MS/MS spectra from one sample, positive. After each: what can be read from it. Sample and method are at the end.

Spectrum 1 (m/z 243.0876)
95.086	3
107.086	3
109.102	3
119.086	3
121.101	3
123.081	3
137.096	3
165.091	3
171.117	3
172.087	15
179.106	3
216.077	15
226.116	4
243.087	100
Tentatively lumichrome, Cc1cc2nc3[nH]c(=O)[nH]c(=O)c3nc2cc1C (C12H10N4O2, [M+H]+). Retention 5.5 min.

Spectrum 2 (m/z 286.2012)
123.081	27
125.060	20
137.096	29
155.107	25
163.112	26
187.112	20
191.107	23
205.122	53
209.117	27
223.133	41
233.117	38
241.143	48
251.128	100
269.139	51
Best ion formula, uncertain: C15H28NO4+. Retention 5.2 min.
Peak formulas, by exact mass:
m/z 241.143 C13H21O4+ (C2H7N lost)
m/z 223.133 C13H19O3+ (C2H9NO lost)
m/z 205.122 C13H17O2+ (C2H11NO2 lost)
m/z 191.107 C12H15O2+ (C3H13NO2 lost)
m/z 187.112 C13H15O+ (C2H13NO3 lost)
m/z 155.107 C9H15O2+
m/z 137.096 C9H13O+
m/z 125.060 C7H9O2+

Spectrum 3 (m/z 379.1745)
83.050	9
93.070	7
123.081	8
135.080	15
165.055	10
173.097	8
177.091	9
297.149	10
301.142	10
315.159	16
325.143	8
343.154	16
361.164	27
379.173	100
Mass differences fit 2 H2O to 343.154, CH2O2 + H2O to 315.159. By mass alone: 93.070 C7H9+, 83.050 C5H7O+. No confident formula. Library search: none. Retention 5.5 min.

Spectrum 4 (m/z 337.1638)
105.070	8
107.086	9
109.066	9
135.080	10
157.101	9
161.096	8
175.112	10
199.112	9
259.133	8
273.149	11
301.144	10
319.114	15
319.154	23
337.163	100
Mass differences fit H2O to 319.154, 2 H2O to 301.144, CH2O2 + H2O to 273.149, C6H10O5 to 175.112. By mass alone: 157.101 C12H13+, 107.086 C8H11+, 105.070 C8H9+. No confident formula. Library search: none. Retention 5.3 min.

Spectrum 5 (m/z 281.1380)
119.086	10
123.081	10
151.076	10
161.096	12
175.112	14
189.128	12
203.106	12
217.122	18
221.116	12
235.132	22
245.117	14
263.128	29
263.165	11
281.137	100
Mass differences fit H2O to 263.128, 2 H2O to 245.117, CH2O2 to 235.132, CH2O2 + H2O to 217.122. By mass alone: 151.076 C9H11O2+, 119.086 C9H11+. No confident formula. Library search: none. Retention 5.5 min.

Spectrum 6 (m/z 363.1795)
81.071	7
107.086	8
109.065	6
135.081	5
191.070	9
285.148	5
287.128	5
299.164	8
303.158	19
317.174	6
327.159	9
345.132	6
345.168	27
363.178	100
Mass differences fit 2 H2O to 327.159, CH2O2 to 317.174, CH2O2 + H2O to 299.164. By mass alone: 109.065 C7H9O+, 107.086 C8H11+, 81.071 C6H9+. No confident formula. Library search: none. Retention 5.9 min.

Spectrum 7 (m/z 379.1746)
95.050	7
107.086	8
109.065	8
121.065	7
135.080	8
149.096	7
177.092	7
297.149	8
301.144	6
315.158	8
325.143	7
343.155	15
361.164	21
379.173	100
Mass differences fit H2O to 361.164, 2 H2O to 343.155, 3 H2O to 325.143. By mass alone: 149.096 C10H13O+, 121.065 C8H9O+, 109.065 C7H9O+, 107.086 C8H11+, 95.050 C6H7O+. No confident formula. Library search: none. Retention 5.6 min.

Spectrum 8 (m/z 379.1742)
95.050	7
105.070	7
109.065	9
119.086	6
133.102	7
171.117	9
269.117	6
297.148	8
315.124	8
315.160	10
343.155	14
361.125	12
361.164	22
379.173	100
Mass differences fit H2O to 361.164, 2 H2O to 343.155, CH2O2 + H2O to 315.160. By mass alone: 171.117 C13H15+, 119.086 C9H11+, 109.065 C7H9O+, 105.070 C8H9+, 95.050 C6H7O+. No confident formula. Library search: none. Retention 5.3 min.

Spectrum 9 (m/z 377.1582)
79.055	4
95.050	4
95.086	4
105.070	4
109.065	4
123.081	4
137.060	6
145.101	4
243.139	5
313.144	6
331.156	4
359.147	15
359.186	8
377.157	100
Mass differences fit H2O to 359.147, CH2O2 + H2O to 313.144. By mass alone: 109.065 C7H9O+, 105.070 C8H9+, 95.086 C7H11+, 95.050 C6H7O+, 79.055 C6H7+. No confident formula. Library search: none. Retention 5.7 min.

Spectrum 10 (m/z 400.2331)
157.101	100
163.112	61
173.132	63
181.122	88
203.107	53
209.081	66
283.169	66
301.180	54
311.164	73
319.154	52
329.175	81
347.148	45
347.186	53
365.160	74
C20H34NO7+; most likely C20H30O7 as [M+NH4]+. No structure assigned. This scan alone may not settle the call. Retention 5.2 min.
Peak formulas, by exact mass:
m/z 347.186 C20H27O5+ (2 H2O + NH3 lost)
m/z 329.175 C20H25O4+ (H9NO3 lost)
m/z 319.154 C18H23O5+ (C2H11NO2 lost)
m/z 311.164 C20H23O3+ (H11NO4 lost)
m/z 301.180 C19H25O3+ (CH9NO4 lost)
m/z 283.169 C19H23O2+
m/z 209.081 C11H13O4+
m/z 203.107 C13H15O2+
m/z 181.122 C11H17O2+
m/z 173.132 C13H17+
m/z 163.112 C11H15O+
m/z 157.101 C12H13+

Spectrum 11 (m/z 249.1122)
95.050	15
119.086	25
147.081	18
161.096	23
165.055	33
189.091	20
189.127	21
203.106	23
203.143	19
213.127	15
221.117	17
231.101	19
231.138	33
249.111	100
Mass differences fit CO to 221.117, CH2O2 to 203.106, C2H4O2 to 189.091. By mass alone: 119.086 C9H11+, 95.050 C6H7O+. No confident formula. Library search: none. Retention 5.7 min.

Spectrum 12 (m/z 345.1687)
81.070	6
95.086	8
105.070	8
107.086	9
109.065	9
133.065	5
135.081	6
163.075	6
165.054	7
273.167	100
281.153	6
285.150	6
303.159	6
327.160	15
Best ion formula, uncertain: C20H25O5+. Retention 5.6 min.

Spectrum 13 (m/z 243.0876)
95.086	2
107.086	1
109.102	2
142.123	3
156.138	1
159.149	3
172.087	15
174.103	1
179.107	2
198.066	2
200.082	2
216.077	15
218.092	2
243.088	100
Tentatively lumichrome, Cc1cc2nc3[nH]c(=O)[nH]c(=O)c3nc2cc1C or a related isomer (C12H10N4O2, [M+H]+). Retention 5.3 min.
Peak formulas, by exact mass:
m/z 243.088 C12H11N4O2+ precursor
m/z 216.077 C11H10N3O2+ (HCN lost)
m/z 200.082 C11H10N3O+ (HNCO lost)
m/z 198.066 C11H8N3O+ (CH3NO lost)
m/z 172.087 C10H10N3+ (C2HNO2 lost)

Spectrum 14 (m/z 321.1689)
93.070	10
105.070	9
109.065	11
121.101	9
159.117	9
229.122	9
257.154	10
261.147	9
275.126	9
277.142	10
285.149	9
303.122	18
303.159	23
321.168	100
Mass differences fit H2O to 303.159, 2 H2O to 285.149, CH2O2 + H2O to 257.154, C6H10O5 to 159.117. By mass alone: 159.117 C12H15+, 109.065 C7H9O+, 105.070 C8H9+, 93.070 C7H9+. No confident formula. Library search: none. Retention 5.6 min.

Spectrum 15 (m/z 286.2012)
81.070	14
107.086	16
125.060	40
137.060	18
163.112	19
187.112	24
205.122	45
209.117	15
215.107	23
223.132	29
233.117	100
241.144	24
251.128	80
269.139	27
Best ion formula, uncertain: C15H28NO4+. Retention 5.4 min.
Peak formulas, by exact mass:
m/z 241.144 C13H21O4+ (C2H7N lost)
m/z 223.132 C13H19O3+ (C2H9NO lost)
m/z 209.117 C12H17O3+ (C3H11NO lost)
m/z 205.122 C13H17O2+ (C2H11NO2 lost)
m/z 187.112 C13H15O+ (C2H13NO3 lost)
m/z 137.060 C8H9O2+
m/z 125.060 C7H9O2+
m/z 107.086 C8H11+
m/z 81.070 C6H9+

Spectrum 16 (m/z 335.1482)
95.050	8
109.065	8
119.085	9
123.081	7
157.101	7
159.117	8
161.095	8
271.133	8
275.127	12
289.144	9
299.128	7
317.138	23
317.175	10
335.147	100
Mass differences fit H2O to 317.138, CH2O2 to 289.144, C2H4O2 to 275.127, CH2O2 + H2O to 271.133. By mass alone: 157.101 C12H13+, 119.085 C9H11+, 109.065 C7H9O+, 95.050 C6H7O+. No confident formula. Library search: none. Retention 5.5 min.

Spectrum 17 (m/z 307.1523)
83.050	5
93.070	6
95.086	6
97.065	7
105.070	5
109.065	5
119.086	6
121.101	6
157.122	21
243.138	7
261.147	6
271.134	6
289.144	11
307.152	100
Mass differences fit CH2O2 to 261.147, CH2O2 + H2O to 243.138. By mass alone: 157.122 C9H17O2+, 119.086 C9H11+, 109.065 C7H9O+, 105.070 C8H9+, 97.065 C6H9O+, 95.086 C7H11+, 93.070 C7H9+. No confident formula. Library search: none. Retention 5.6 min.

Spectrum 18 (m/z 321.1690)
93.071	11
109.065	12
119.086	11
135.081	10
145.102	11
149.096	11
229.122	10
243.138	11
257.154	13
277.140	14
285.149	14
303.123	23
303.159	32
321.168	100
Mass differences fit H2O to 303.159, 2 H2O to 285.149, CH2O2 + H2O to 257.154. By mass alone: 149.096 C10H13O+, 119.086 C9H11+, 109.065 C7H9O+, 93.071 C7H9+. No confident formula. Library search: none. Retention 5.5 min.

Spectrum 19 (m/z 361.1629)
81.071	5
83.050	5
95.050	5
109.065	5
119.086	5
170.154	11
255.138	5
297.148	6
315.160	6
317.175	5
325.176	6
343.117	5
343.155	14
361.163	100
Mass differences fit H2O to 343.155, CO2 to 317.175, CH2O2 + H2O to 297.148. By mass alone: 119.086 C9H11+, 109.065 C7H9O+, 83.050 C5H7O+. Candidate ion formulas, none certain: C19H22N4NaO2+, score 0.09. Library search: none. Retention 5.8 min.

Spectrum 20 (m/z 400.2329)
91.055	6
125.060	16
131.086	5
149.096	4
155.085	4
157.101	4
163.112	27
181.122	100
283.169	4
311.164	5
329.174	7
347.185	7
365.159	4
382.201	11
C20H34NO7+; most likely C20H30O7 as [M+NH4]+. No structure assigned. Retention 5.3 min.
Peak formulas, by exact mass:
m/z 347.185 C20H27O5+ (2 H2O + NH3 lost)
m/z 329.174 C20H25O4+ (H9NO3 lost)
m/z 311.164 C20H23O3+ (H11NO4 lost)
m/z 181.122 C11H17O2+
m/z 163.112 C11H15O+
m/z 157.101 C12H13+
m/z 155.085 C12H11+
m/z 125.060 C7H9O2+
m/z 91.055 C7H7+

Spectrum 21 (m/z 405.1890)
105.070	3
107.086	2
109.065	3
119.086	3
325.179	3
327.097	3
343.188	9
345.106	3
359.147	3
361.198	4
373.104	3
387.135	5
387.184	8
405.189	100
Best ion formula, uncertain: C20H30NaO7+. This scan alone may not settle the call. Retention 5.3 min.
Peak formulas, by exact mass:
m/z 405.189 C20H30NaO7+ precursor
m/z 361.198 C19H30NaO5+ (CO2 lost)
m/z 359.147 C18H24NaO6+ (C2H6O lost)
m/z 343.188 C19H28NaO4+ (CH2O3 lost)
m/z 325.179 C19H26NaO3+ (CH4O4 lost)
m/z 119.086 C9H11+
m/z 109.065 C7H9O+
m/z 107.086 C8H11+
m/z 105.070 C8H9+

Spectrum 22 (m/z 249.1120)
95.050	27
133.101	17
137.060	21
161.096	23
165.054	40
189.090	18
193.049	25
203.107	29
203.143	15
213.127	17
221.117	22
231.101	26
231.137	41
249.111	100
Ion formula C14H17O4+; adduct and structure open. Retention 5.9 min.
Peak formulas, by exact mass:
m/z 249.111 C14H17O4+ precursor
m/z 221.117 C13H17O3+ (CO lost)
m/z 203.107 C13H15O2+ (CH2O2 lost)
m/z 193.049 C10H9O4+ (C4H8 lost)
m/z 189.090 C12H13O2+ (C2H4O2 lost)
m/z 165.054 C9H9O3+ (C5H8O lost)
m/z 161.096 C11H13O+ (C3H4O3 lost)
m/z 137.060 C8H9O2+
m/z 95.050 C6H7O+

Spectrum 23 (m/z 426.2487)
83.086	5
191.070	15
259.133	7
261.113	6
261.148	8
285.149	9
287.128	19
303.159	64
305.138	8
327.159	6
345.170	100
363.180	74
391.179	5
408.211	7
C22H36NO7+; most likely C22H32O7 as [M+NH4]+. No structure assigned. This scan alone may not settle the call. Retention 5.7 min.
Peak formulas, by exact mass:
m/z 363.180 C20H27O6+ (C2H9NO lost)
m/z 345.170 C20H25O5+ (C2H11NO2 lost)
m/z 327.159 C20H23O4+ (C2H13NO3 lost)
m/z 191.070 C11H11O3+
m/z 83.086 C6H11+

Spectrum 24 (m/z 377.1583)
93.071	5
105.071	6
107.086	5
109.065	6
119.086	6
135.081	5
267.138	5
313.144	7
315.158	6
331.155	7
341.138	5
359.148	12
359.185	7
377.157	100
Mass differences fit 2 H2O to 341.138, CH2O2 to 331.155, CH2O2 + H2O to 313.144. By mass alone: 119.086 C9H11+, 109.065 C7H9O+, 107.086 C8H11+, 105.071 C8H9+, 93.071 C7H9+. No confident formula. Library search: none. Retention 5.6 min.

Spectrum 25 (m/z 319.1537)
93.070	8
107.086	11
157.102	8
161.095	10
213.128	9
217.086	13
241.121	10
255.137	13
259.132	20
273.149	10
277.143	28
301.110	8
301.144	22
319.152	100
Mass differences fit H2O to 301.144, C2H2O to 277.143, C2H4O2 to 259.132, CH2O2 + H2O to 255.137. By mass alone: 157.102 C12H13+, 107.086 C8H11+, 93.070 C7H9+. No confident formula. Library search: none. Retention 5.8 min.

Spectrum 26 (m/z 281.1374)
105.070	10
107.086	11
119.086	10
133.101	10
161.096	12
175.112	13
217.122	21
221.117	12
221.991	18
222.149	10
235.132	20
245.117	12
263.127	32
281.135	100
Mass differences fit H2O to 263.127, 2 H2O to 245.117, CH2O2 to 235.132, CH2O2 + H2O to 217.122. By mass alone: 119.086 C9H11+, 107.086 C8H11+, 105.070 C8H9+. No confident formula. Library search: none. Retention 5.3 min.

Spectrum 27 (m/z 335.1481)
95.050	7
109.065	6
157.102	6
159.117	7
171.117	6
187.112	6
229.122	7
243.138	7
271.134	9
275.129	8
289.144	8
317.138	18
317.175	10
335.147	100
Mass differences fit H2O to 317.138, CH2O2 to 289.144, C2H4O2 to 275.129, CH2O2 + H2O to 271.134. By mass alone: 171.117 C13H15+, 157.102 C12H13+, 109.065 C7H9O+, 95.050 C6H7O+. No confident formula. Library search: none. Retention 5.4 min.

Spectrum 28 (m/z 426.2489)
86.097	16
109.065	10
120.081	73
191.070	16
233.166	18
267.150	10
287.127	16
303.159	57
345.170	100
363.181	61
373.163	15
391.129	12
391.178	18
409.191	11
Best ion formula, uncertain: C22H36NO7+. This scan alone may not settle the call. Retention 5.9 min.
Peak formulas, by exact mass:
m/z 363.181 C20H27O6+ (C2H9NO lost)
m/z 345.170 C20H25O5+ (C2H11NO2 lost)
m/z 191.070 C11H11O3+
m/z 109.065 C7H9O+

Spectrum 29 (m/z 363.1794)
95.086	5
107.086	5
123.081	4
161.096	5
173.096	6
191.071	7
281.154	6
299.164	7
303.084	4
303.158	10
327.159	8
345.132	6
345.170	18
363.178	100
Mass differences fit H2O to 345.170, 2 H2O to 327.159, C2H4O2 to 303.158, CH2O2 + H2O to 299.164. By mass alone: 107.086 C8H11+, 95.086 C7H11+. No confident formula. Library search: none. Retention 5.6 min.

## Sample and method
Source given for the study: environmental samples
MS platform: Q Exactive
Run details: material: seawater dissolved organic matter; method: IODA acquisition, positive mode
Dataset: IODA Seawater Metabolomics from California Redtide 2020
Keywords: DOM, Redtide, California, IODA, DDA, LC-MS/MS
